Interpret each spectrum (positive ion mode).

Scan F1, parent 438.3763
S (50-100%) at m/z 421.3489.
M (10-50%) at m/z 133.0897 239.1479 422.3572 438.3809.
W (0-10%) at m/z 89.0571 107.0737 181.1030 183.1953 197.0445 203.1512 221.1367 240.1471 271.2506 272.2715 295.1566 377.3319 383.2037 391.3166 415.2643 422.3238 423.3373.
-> Likely formula C23H48O6 ([M+NH4]+, ion C23H52NO6+). This scan alone may not settle the call. tR 6.8 min.
Peak formulas, by exact mass: 438.3809 precursor; 421.3489 C23H49O6+; 239.1479 C10H23O6+
Possible structures for C23H48O6 [M+NH4]+ (probability): 2-[2-[2-[2-(2-tridecoxyethoxy)ethoxy]ethoxy]ethoxy]ethanol, CCCCCCCCCCCCCOCCOCCOCCOCCOCCO 10%; CC(C)CCCCCCCCCCOCCOCCOCCOCCOCCO 3%; not listed 87%

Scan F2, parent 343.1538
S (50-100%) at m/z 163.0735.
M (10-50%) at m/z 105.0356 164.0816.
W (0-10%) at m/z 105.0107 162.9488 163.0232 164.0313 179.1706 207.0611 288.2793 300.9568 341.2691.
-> The ion is C20H23O5+. This scan alone may not settle the call. Some main peaks are unassigned, so the spectrum may be mixed. tR 6.9 min.

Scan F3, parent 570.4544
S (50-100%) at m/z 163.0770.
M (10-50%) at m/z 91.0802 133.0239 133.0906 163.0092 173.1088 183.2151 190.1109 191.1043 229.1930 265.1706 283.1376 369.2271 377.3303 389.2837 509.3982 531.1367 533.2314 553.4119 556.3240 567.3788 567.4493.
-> Best ion formula, uncertain: C29H64NO9+. This scan alone may not settle the call. tR 6.9 min.

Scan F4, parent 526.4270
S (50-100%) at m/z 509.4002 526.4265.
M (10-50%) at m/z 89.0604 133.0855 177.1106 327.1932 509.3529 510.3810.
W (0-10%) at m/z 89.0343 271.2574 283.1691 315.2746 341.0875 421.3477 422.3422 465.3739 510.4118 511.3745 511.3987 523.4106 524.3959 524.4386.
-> Likely formula C27H56O8 ([M+NH4]+, ion C27H60NO8+). Likely class: Organooxygen compounds. This scan alone may not settle the call. tR 6.8 min.
Peak formulas, by exact mass: 526.4265 precursor; 509.4002 C27H57O8+; 465.3739 C25H53O7+
Possible structures for C27H56O8 [M+NH4]+ (probability): CCCCCCCCCCCCCOCCOCCOCCOCCOCCOCCOCCO 18%; CC(C)CCCCCCCCCCOCCOCCOCCOCCOCCOCCOCCO 13%; not listed 69%

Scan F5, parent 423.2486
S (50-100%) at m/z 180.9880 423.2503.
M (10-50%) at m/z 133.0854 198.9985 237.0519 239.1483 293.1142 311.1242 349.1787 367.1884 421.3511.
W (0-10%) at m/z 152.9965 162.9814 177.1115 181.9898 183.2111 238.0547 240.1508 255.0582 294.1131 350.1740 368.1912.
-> Likely dibutyl 2-dibutoxyphosphorylbutanedioate, CCCCOC(=O)CC(C(=O)OCCCC)P(=O)(OCCCC)OCCCC (C20H39O7P, [M+H]+). tR 6.8 min.
Peak formulas, by exact mass: 423.2503 precursor; 367.1884 C16H32O7P+; 349.1787 C16H30O6P+; 311.1242 C12H24O7P+; 293.1142 C12H22O6P+; 237.0519 C8H14O6P+; 198.9985 C4H8O7P+; 183.2111 C13H27+; 180.9880 C4H6O6P+; 177.1115 C8H17O4+; 152.9965 C3H6O5P+; 133.0854 C6H13O3+
Possible structures for C20H39O7P [M+H]+ (probability): dibutyl 2-dibutoxyphosphorylbutanedioate, CCCCOC(=O)CC(C(=O)OCCCC)P(=O)(OCCCC)OCCCC 74%; not listed 26%

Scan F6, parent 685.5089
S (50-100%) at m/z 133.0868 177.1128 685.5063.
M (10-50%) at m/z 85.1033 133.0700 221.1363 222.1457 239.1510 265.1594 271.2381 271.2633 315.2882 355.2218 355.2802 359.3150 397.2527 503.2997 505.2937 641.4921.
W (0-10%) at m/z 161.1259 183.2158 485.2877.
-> Best ion formula, uncertain: C35H73O12+. tR 6.7 min.

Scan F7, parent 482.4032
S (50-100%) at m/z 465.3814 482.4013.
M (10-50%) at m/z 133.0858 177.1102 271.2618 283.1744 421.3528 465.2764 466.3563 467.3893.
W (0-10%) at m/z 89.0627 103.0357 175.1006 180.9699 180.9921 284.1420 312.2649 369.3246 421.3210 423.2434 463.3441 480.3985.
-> Best ion formula, uncertain: C25H56NO7+. Another ion of the same compound would help confirm this. tR 6.8 min.
Peak formulas, by exact mass: 482.4013 precursor; 465.3814 C25H53O7+; 421.3528 C23H49O6+; 283.1744 C12H27O7+

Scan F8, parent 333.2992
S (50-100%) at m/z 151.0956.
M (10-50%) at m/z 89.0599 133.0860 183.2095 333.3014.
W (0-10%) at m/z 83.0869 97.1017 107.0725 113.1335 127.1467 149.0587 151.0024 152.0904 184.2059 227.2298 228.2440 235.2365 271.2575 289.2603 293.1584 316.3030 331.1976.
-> [M+H]+ of C19H40O4; a weak lead is 2-[2-(2-tridecoxyethoxy)ethoxy]ethanol, CCCCCCCCCCCCCOCCOCCOCCO or something close to it. tR 6.8 min.
Peak formulas, by exact mass: 333.3014 precursor; 183.2095 C13H27+; 151.0956 C6H15O4+; 127.1467 C9H19+; 113.1335 C8H17+
Possible structures for C19H40O4 [M+H]+ (probability): 2-[2-(2-tridecoxyethoxy)ethoxy]ethanol, CCCCCCCCCCCCCOCCOCCOCCO 41%; not listed 59%

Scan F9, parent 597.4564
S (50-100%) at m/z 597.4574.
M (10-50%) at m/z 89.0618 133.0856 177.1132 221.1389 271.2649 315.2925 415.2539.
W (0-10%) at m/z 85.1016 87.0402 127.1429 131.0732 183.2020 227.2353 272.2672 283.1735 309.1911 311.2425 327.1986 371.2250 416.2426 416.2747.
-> Best ion formula, uncertain: C31H65O10+. tR 6.7 min.
Peak formulas, by exact mass: 597.4574 precursor; 415.2539 C18H39O10+; 371.2250 C16H35O9+; 315.2925 C19H39O3+; 309.1911 C14H29O7+; 283.1735 C12H27O7+; 271.2649 C17H35O2+; 227.2353 C15H31O+; 221.1389 C10H21O5+; 177.1132 C8H17O4+; 133.0856 C6H13O3+; 85.1016 C6H13+
Possible structures for C31H64O10 [M+H]+ (probability): CCCCCCCCCCCCCOCCOCCOCCOCCOCCOCCOCCOCCOCCO 24%; CC(C)CCCCCCCCCCOCCOCCOCCOCCOCCOCCOCCOCCOCCO 6%; CCCCCCCCCCC(C)COCCOCCOCCOCCOCCOCCOCCOCCOCCO 3%; not listed 67%

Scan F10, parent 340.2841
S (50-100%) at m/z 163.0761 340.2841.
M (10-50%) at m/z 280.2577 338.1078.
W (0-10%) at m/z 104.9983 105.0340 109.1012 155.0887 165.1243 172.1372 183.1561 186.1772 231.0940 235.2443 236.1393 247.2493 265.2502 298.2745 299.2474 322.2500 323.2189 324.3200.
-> Best ion formula, uncertain: C20H38NO3+. tR 6.8 min.
Peak formulas, by exact mass: 340.2841 precursor; 298.2745 C18H36NO2+; 265.2502 C18H33O+; 235.2443 C17H31+; 163.0761 C10H11O2+; 109.1012 C8H13+; 105.0340 C7H5O+

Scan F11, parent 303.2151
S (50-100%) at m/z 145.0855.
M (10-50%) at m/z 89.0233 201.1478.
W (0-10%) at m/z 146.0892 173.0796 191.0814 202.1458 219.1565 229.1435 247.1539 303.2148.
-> Likely dibutyl 2-butoxybutanedioate, CCCCOC(=O)CC(OCCCC)C(=O)OCCCC (C16H30O5, [M+H]+). tR 6.7 min.
Peak formulas, by exact mass: 303.2148 precursor; 201.1478 C11H21O3+; 145.0855 C7H13O3+; 89.0233 C3H5O3+
Possible structures for C16H30O5 [M+H]+ (probability): dibutyl 2-butoxybutanedioate, CCCCOC(=O)CC(OCCCC)C(=O)OCCCC 72%; bis(2-methylpropyl) 2-(2-methylpropoxy)butanedioate, CC(C)COC(=O)CC(OCC(C)C)C(=O)OCC(C)C 3%; not listed 25%

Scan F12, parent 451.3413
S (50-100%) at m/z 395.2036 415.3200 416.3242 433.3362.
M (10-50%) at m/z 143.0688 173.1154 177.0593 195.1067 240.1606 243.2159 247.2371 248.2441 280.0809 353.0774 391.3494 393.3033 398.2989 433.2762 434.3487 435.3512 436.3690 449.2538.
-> Best ion formula, uncertain: C27H47O5+. tR 6.9 min.

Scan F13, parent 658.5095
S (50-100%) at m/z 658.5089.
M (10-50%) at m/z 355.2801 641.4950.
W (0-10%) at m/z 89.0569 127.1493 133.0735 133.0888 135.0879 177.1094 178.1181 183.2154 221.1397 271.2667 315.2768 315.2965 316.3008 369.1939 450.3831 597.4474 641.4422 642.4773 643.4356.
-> Best ion formula, uncertain: C33H72NO11+. This scan alone may not settle the call. tR 6.8 min.

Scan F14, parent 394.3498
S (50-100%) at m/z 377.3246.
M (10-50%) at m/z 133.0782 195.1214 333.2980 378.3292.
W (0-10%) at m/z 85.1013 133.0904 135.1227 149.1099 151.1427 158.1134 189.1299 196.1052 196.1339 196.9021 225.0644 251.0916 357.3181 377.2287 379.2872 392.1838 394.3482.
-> Likely formula C21H44O5 ([M+NH4]+, ion C21H48NO5+). Likely class: Organooxygen compounds. This scan alone may not settle the call. tR 6.9 min.
Peak formulas, by exact mass: 377.3246 C21H45O5+; 333.2980 C19H41O4+; 195.1214 C8H19O5+
Possible structures for C21H44O5 [M+NH4]+ (probability): 2-[2-[2-(2-tridecoxyethoxy)ethoxy]ethoxy]ethanol, CCCCCCCCCCCCCOCCOCCOCCOCCO 21%; 2-[2-[2-[2-(11-methyldodecoxy)ethoxy]ethoxy]ethoxy]ethanol, CC(C)CCCCCCCCCCOCCOCCOCCOCCO 9%; CCCCCCCCCC(C)CCOCCOCCOCCOCCO (in silico) 3%; not listed 67%

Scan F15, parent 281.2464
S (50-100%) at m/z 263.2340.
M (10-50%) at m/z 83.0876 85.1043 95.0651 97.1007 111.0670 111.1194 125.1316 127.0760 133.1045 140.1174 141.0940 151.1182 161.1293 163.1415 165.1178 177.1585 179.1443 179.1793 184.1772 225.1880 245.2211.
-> Fragments with one fitting formula: 125.1316 C9H17+, 97.1007 C7H13+. tR 6.8 min.

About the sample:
Organism: Homo sapiens
Acquired on: maXis
This injection: method: reverse phase C18, positive ESI, maXis II; extract: 80% methanol; clinical group: deceased; material: skin swab; treatment: decomposition of donor body outdoors
Data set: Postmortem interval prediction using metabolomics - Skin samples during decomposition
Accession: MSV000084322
